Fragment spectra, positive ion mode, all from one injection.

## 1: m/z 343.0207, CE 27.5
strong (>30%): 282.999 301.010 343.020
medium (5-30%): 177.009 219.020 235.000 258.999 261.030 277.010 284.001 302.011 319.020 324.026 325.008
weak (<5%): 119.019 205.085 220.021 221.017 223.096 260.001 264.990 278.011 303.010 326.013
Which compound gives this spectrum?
Reads as metal adduct ion.

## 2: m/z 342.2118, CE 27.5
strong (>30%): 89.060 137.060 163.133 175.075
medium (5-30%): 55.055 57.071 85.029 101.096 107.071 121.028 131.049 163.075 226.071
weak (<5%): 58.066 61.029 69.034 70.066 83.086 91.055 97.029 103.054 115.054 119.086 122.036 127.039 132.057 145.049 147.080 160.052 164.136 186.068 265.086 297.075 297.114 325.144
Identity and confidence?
Tentative composition C14H32NO8+.
Fragment ions: m/z 55.055 C4H7+; m/z 57.071 C4H9+; m/z 85.029 C4H5O2+; m/z 89.060 C4H9O2+; m/z 101.096 C6H13O+; m/z 107.071 C4H11O3+; m/z 121.028 C7H5O2+; m/z 131.049 C9H7O+; m/z 137.060 C8H9O2+; m/z 147.080 C10H11O+; m/z 163.075 C10H11O2+; m/z 163.133 C8H19O3+; m/z 175.075 C11H11O2+

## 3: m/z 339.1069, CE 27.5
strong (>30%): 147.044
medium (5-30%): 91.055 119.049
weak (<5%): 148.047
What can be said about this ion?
Tentatively O=C(C=Cc1ccc(O)cc1)OC1CC(O)(C(=O)O)CC(O)C1O (C16H18O8, [M+H]+).
Fragment ions: m/z 91.055 C7H7+; m/z 119.049 C8H7O+; m/z 147.044 C9H7O2+
Chance of each structure for C16H18O8 [M+H]+: O=C(C=Cc1ccc(O)cc1)OC1CC(O)(C(=O)O)CC(O)C1O 0.51; 4-P-Coumaroylquinic acid, O=C(C=Cc1ccc(O)cc1)OC1C(O)CC(O)(C(=O)O)CC1O 0.12; something else 0.37

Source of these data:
Source given for the study: Houttuynia cordata
Mass spectrometer: Q Exactive
Title: Reference metabolome of Houttuynia cordata, several tissues, redundant spectra removed
